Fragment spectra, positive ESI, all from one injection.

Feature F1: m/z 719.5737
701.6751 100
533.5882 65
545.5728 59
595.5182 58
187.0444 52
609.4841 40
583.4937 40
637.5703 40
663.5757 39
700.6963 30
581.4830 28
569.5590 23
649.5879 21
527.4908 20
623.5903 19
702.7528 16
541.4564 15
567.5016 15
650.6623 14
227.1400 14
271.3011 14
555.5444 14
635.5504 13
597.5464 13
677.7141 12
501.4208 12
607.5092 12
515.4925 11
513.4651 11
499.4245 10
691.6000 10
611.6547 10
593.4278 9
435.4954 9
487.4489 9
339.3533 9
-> Composition C51H75O2+; not identified further. This scan alone may not settle the call. Much of the strong signal is not assigned to this ion. RT 26.4 min.

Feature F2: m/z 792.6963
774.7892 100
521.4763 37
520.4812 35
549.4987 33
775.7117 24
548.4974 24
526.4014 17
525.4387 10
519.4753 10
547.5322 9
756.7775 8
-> Composition C49H92NO6+; not identified further. The selected precursor is its M+2 isotope peak. RT 26.3 min.

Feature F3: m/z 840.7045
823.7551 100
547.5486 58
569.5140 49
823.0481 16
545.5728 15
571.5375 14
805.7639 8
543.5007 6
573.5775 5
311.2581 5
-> Ion formula probably C53H94NO6+. This scan alone may not settle the call. RT 26.1 min.

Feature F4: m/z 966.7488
645.5267 100 C47H67N+•
647.5198 58
949.8085 40
949.0642 14
361.2526 12 C26H33O+
621.5080 7 C38H69O6+
359.2522 6
269.1909 5
931.8038 4
-> Ion formula probably C63H100NO6+. This scan alone may not settle the call. RT 26.2 min.

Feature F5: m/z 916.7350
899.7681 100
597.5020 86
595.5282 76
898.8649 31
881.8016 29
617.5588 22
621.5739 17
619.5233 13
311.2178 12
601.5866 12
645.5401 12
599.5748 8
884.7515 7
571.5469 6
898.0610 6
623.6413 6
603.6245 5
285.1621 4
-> Ion formula probably C59H98NO6+. This scan alone may not settle the call. RT 26.4 min.

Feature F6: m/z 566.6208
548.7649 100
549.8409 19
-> Reads as inorganic or metal-containing ion. This scan alone may not settle the call. RT 26.1 min.

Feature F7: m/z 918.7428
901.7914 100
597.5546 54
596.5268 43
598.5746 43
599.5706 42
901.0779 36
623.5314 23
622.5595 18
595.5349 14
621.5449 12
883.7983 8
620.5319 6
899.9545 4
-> Ion formula probably C59H98NO6+. The selected precursor is its M+2 isotope peak. RT 26.1 min.

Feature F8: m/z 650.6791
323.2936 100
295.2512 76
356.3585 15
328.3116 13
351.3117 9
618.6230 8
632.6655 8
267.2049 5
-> Tentative formulas, best first: C43H88NO2+ (score 0.91, explains 57%). Top candidate: [M+H]+ of C43H87NO2. RT 26.2 min.

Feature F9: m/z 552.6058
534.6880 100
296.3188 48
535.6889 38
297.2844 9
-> Ion formula probably C37H78NO+. This scan alone may not settle the call. RT 26.3 min.

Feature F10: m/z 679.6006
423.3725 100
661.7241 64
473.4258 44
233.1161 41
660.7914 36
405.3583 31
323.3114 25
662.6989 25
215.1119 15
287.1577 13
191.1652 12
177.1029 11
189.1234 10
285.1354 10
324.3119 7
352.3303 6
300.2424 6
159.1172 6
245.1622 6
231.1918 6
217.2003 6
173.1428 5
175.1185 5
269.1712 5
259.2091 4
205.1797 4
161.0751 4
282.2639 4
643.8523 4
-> Ion formula probably C46H79O3+. This scan alone may not settle the call. RT 26.1 min.

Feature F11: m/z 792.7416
392.3882 100 C26H50NO+
774.7318 78 C50H96NO4+ (loss of H2O)
374.3776 61 C26H48N+
410.3985 49 C26H52NO2+
756.7209 42 C50H94NO3+ (loss of 2 H2O)
362.3777 13 C25H48N+
375.3616 9 C26H47O+
378.3726 8 C25H48NO+
738.7097 7 C50H92NO2+ (loss of 3 H2O)
95.0851 7 C7H11+
424.3777 6 C26H50NO3+
428.4082 5 C26H54NO3+
109.1009 4 C8H13+
380.3869 4 C25H50NO+
-> A weak lead: Cer 50:2;O4, C50H97NO5, [M+H]+. RT 26.1 min.

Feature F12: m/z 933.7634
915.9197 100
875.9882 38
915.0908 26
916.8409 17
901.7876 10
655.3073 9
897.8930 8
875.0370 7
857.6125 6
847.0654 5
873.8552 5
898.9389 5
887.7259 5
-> Composition C59H101N2O6+; not identified further. Another ion of the same compound would help confirm this. RT 26.3 min.

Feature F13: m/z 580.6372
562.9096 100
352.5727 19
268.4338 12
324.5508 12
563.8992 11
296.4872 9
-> Reads as inorganic or metal-containing ion. This scan alone may not settle the call. RT 26.4 min.

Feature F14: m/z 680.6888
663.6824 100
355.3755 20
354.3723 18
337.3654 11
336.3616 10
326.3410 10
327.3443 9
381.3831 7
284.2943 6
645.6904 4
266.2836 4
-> Composition C44H90NO3+; not identified further. RT 26.2 min.

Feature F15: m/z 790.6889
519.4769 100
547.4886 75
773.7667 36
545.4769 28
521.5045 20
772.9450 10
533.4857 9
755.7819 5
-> Ion formula probably C49H92NO6+. RT 26.4 min.

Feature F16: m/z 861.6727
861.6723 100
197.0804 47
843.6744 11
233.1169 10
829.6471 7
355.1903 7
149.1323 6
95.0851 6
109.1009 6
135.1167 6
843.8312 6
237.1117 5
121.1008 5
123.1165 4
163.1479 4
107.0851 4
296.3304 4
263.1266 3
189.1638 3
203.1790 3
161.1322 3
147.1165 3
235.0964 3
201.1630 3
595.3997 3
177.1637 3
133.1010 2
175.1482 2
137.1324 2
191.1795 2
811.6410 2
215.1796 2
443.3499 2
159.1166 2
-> Precursor loses CH4O to 829.6471. Small ions: 163.1479 C12H19+, 161.1322 C12H17+, 149.1323 C11H17+, 147.1165 C11H15+, 135.1167 C10H15+, 133.1010 C10H13+, 123.1165 C9H15+, 121.1008 C9H13+, 109.1009 C8H13+, 107.0851 C8H11+, 95.0851 C7H11+. RT 26.1 min.

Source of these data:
Source given for the study: soil microbial community
Acquired on: LTQ Orbitrap Velos Pro
Study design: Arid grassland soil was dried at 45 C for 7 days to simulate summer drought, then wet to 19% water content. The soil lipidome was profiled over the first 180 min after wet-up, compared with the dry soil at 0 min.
Time: 30 min after wet-up
Treatment: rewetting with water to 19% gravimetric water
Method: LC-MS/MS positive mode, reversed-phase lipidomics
Material: arid grassland soil
Project: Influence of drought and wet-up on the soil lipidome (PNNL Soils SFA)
